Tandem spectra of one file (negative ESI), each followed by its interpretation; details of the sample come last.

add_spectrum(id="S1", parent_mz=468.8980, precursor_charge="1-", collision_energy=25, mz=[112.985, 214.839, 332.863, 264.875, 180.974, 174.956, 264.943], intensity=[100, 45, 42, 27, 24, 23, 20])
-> Likely inorganic or metal-containing ion. Confidence 0.80. Retention time: 5.4 min.

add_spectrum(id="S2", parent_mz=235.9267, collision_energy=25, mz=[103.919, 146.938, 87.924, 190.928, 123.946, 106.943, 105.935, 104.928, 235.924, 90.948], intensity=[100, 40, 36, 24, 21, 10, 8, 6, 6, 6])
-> Likely inorganic or metal-containing ion. Confidence 0.80. Retention time: 5.4 min.

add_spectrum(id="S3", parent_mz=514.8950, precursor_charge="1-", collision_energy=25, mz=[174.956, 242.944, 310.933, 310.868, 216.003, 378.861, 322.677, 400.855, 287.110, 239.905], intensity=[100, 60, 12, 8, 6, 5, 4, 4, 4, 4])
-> Likely inorganic or metal-containing ion. Confidence 0.80. Retention time: 5.4 min.

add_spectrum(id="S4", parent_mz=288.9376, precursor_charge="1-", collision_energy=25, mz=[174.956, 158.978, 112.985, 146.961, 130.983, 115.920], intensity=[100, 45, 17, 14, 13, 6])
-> Likely inorganic or metal-containing ion. Confidence 0.80. Retention time: 5.4 min.

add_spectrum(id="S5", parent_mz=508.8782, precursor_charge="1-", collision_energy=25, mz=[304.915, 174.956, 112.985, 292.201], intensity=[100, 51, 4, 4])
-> Likely inorganic or metal-containing ion. Confidence 0.80. Retention time: 5.4 min.

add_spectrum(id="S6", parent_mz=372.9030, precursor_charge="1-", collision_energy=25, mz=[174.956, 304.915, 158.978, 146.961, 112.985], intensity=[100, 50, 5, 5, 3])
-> Likely inorganic or metal-containing ion. Confidence 0.80. Retention time: 5.4 min.

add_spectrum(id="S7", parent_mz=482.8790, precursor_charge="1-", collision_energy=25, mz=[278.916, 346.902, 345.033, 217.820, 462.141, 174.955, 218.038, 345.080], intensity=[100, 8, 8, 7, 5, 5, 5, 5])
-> Likely inorganic or metal-containing ion. Confidence 0.80. Retention time: 5.4 min.

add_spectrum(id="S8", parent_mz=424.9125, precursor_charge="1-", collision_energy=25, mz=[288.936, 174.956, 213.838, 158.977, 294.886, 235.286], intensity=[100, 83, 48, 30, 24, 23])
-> Likely inorganic or metal-containing ion. Confidence 0.80. Retention time: 5.4 min.

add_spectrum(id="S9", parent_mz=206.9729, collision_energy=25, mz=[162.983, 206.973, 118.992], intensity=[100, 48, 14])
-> Likely inorganic or metal-containing ion. A better scan would help confirm this. Confidence 0.78. Retention time: 5.4 min.

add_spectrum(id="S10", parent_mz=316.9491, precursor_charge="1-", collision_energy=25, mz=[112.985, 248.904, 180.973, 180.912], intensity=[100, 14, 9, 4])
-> Likely inorganic or metal-containing ion. Confidence 0.80. Retention time: 5.4 min.

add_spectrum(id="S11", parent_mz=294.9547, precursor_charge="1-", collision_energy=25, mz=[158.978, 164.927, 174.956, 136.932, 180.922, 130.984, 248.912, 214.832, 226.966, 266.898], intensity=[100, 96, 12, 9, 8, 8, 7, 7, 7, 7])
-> Likely inorganic or metal-containing ion. Confidence 0.80. The spectrum may be mixed. Retention time: 5.4 min.

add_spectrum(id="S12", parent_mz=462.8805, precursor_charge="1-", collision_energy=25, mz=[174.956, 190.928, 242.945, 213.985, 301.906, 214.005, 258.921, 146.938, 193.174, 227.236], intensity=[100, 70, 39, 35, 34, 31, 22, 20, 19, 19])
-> Likely inorganic or metal-containing ion. Confidence 0.80. Retention time: 5.4 min.

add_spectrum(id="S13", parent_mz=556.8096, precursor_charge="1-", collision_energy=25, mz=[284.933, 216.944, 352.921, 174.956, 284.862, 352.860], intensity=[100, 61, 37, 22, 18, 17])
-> Likely inorganic or metal-containing ion. Confidence 0.80. The spectrum may be mixed. Retention time: 5.4 min.

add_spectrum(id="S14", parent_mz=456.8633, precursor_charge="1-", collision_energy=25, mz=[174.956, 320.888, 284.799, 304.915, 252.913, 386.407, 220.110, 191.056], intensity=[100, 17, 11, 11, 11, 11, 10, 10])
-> Likely inorganic or metal-containing ion. Confidence 0.80. Retention time: 5.4 min.

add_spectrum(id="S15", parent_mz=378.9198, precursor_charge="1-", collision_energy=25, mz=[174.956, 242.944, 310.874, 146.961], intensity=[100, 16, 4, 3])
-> Likely inorganic or metal-containing ion. Confidence 0.80. Retention time: 5.5 min.

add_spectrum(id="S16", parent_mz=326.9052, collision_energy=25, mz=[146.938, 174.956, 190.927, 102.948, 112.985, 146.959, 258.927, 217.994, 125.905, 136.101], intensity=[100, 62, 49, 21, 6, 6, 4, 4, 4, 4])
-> Likely inorganic or metal-containing ion. Confidence 0.80. Retention time: 5.4 min.

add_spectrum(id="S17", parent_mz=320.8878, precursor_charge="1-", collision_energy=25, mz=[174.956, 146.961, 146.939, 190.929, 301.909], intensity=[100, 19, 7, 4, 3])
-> Likely inorganic or metal-containing ion. Confidence 0.80. Retention time: 5.4 min.

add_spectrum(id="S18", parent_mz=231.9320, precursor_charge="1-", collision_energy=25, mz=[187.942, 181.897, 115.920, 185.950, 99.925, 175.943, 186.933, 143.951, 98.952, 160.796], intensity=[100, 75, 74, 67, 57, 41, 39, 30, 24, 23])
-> Likely inorganic or metal-containing ion. Confidence 0.80. Retention time: 5.4 min.

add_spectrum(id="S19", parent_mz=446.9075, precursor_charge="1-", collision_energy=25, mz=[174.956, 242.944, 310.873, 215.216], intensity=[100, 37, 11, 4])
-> Likely inorganic or metal-containing ion. Confidence 0.80. Retention time: 5.4 min.

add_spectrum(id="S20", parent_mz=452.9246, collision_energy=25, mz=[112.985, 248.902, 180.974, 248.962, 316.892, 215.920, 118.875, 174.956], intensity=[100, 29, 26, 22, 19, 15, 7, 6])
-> Likely inorganic or metal-containing ion. Confidence 0.80. Retention time: 5.4 min.

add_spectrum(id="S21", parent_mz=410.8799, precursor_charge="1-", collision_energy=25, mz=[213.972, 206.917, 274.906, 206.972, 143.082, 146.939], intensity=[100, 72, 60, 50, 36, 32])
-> Likely inorganic or metal-containing ion. Confidence 0.80. The spectrum may be mixed. Retention time: 5.4 min.

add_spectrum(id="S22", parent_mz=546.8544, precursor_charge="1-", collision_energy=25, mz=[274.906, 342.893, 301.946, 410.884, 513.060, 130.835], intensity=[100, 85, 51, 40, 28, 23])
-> Likely inorganic or metal-containing ion. Confidence 0.80. Retention time: 5.4 min.

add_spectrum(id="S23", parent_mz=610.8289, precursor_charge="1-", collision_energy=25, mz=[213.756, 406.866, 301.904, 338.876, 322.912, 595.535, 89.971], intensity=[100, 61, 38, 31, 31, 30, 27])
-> Likely inorganic or metal-containing ion. Confidence 0.65. Retention time: 5.4 min.

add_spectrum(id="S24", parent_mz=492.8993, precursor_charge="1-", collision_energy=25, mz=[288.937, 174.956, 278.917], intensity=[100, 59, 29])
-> Likely inorganic or metal-containing ion. Confidence 0.80. Retention time: 5.4 min.

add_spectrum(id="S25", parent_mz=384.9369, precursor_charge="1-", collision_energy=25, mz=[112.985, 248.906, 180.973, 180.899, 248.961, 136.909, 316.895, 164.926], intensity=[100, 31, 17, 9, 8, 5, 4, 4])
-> Likely inorganic or metal-containing ion. Confidence 0.80. Retention time: 5.4 min.

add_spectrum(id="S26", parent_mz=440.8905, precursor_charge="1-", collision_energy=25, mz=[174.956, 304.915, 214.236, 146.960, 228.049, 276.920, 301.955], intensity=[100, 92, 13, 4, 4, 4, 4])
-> Likely inorganic or metal-containing ion. A better scan would help confirm this. Confidence 0.78. Retention time: 5.4 min.

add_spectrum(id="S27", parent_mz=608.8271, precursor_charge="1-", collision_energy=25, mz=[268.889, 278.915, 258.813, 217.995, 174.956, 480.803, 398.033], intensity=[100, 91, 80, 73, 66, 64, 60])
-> Likely inorganic or metal-containing ion. Confidence 0.65. Retention time: 5.4 min.

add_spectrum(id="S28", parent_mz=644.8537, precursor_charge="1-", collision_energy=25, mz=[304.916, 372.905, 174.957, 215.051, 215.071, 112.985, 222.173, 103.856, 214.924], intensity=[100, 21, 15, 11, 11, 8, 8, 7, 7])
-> Likely inorganic or metal-containing ion. Confidence 0.80. Retention time: 5.4 min.

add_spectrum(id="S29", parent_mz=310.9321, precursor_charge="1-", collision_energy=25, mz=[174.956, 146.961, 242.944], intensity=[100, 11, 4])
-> Likely inorganic or metal-containing ion. Confidence 0.80. Retention time: 5.4 min.

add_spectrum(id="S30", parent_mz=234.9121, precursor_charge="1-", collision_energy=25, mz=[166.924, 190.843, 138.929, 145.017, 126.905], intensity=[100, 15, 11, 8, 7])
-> Likely inorganic or metal-containing ion. Confidence 0.80. Retention time: 5.4 min.

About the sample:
Organism or sample type: Homo sapiens
Mass spectrometer: ABI Sciex 6600 TripleTOF
Preparation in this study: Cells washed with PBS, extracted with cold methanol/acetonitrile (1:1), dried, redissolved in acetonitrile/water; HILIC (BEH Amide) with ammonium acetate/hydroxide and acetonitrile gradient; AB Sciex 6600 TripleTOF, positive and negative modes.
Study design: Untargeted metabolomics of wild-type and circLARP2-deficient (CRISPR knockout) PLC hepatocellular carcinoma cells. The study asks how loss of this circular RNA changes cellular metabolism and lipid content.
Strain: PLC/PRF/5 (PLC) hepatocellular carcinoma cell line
Genotype: wild type
Material: Cultured cells
Run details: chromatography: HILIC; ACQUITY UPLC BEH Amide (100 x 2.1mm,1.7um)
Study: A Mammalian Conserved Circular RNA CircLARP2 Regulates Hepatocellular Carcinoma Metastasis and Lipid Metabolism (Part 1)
